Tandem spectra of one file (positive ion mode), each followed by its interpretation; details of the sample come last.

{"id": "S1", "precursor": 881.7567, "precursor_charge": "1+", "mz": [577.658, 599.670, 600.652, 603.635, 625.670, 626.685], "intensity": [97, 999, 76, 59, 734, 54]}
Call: Tentative composition C55H102NaO6+. This ion alone may not settle the call. tR 1690 s.

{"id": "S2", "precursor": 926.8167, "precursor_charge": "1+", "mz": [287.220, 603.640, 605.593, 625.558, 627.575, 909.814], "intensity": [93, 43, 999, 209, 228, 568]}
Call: Tentative composition C59H108NO6+. A better scan would help confirm this. tR 1694 s.

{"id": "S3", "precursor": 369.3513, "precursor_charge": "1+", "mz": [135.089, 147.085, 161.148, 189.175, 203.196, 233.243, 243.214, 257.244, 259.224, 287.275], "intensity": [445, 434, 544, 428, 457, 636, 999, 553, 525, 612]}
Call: Tentative composition C27H45+. A better scan would help confirm this. Some main peaks are unassigned, so the spectrum may be mixed. tR 1700 s.

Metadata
Organism or sample type: Homo sapiens
Mass spectrometer: LTQ Velos ETD
Material: blood plasma
Method: LC-MS/MS lipidomics, positive mode
Study: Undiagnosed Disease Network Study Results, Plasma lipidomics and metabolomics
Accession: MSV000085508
